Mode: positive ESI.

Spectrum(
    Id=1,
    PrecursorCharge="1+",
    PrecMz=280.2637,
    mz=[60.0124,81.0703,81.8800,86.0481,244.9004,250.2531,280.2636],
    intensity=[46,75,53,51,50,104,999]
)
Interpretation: Likely formula C18H33NO ([M+H]+, ion C18H34NO+). Eluted at 265 s.

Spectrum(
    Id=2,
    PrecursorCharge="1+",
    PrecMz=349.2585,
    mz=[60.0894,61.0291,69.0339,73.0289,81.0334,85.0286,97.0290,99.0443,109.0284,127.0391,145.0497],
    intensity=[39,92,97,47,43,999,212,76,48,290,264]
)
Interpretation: Tentatively Lauryl glucoside, CCCCCCCCCCCCOC1OC(CO)C(O)C(O)C1O or a related isomer (C18H36O6, [M+H]+). Eluted at 265 s.
Possible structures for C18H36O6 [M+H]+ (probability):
  Lauryl glucoside, CCCCCCCCCCCCOC1OC(CO)C(O)C(O)C1O (0.58)
  2-dodecan-2-yloxy-6-(hydroxymethyl)oxane-3,4,5-triol, CCCCCCCCCCC(C)OC1OC(CO)C(O)C(O)C1O (0.04)
  2-[(1R)-1,2-dihydroxyethyl]-5-dodecoxyoxolane-3,4-diol, CCCCCCCCCCCCOC1OC(C(O)CO)C(O)C1O (0.04)
  something else (0.34)
Peak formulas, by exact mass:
  61.0291: C2H5O2+
  69.0339: C4H5O+
  73.0289: C3H5O2+
  81.0334: C5H5O+
  85.0286: C4H5O2+
  97.0290: C5H5O2+
  99.0443: C5H7O2+
  109.0284: C6H5O2+
  127.0391: C6H7O3+
  145.0497: C6H9O4+

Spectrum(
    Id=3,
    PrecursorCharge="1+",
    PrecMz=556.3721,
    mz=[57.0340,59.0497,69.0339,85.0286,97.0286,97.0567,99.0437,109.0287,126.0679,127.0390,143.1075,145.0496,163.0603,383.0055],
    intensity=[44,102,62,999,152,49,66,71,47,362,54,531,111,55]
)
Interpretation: By mass alone: 163.0603 C6H11O5+, 145.0496 C6H9O4+, 127.0390 C6H7O3+, 109.0287 C6H5O2+, 99.0437 C5H7O2+, 97.0286 C5H5O2+, 85.0286 C4H5O2+, 69.0339 C4H5O+, 59.0497 C3H7O+. Formula: undetermined. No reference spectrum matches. Eluted at 292 s.

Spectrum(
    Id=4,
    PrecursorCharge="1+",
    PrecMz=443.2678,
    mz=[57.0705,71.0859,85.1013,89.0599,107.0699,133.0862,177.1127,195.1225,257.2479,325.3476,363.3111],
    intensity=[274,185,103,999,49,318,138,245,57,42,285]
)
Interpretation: Tentatively CCCCCCCCCCCCOCCOCCOCCOCCOS(=O)(=O)O or a related isomer (C20H42O8S, [M+H]+). Class: Organic sulfuric acids and derivatives. Eluted at 316 s.
Possible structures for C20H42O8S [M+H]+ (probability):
  CCCCCCCCCCCCOCCOCCOCCOCCOS(=O)(=O)O (0.52)
  something else (0.48)
Peak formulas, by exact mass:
  57.0705: C4H9+
  71.0859: C5H11+
  85.1013: C6H13+
  89.0599: C4H9O2+
  107.0699: C4H11O3+
  133.0862: C6H13O3+
  177.1127: C8H17O4+
  195.1225: C8H19O5+
  257.2479: C16H33O2+ (loss of C4H10O6S)
  363.3111: C20H43O5+ (loss of SO3)

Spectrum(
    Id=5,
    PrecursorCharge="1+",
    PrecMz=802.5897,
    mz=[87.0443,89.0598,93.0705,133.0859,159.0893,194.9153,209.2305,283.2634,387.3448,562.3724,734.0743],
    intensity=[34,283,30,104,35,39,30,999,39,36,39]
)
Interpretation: [M+NH4]+ of C40H80O14; probably CCCCCCCCCCCCCCCC(=O)OCCOCCOCCOCCOCCOCCOCCOCCOCCOCCOCCOCCO or a near isomer. Class: Fatty Acyls. Eluted at 396 s.
Possible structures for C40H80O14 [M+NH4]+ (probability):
  CCCCCCCCCCCCCCCC(=O)OCCOCCOCCOCCOCCOCCOCCOCCOCCOCCOCCOCCO (0.71)
  something else (0.29)
Peak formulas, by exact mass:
  89.0598: C4H9O2+
  133.0859: C6H13O3+
  283.2634: C18H35O2+

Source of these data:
Organism: Homo sapiens
Instrument: Q Exactive
Material: skin swab
Title: Pharm vs Control Skin study
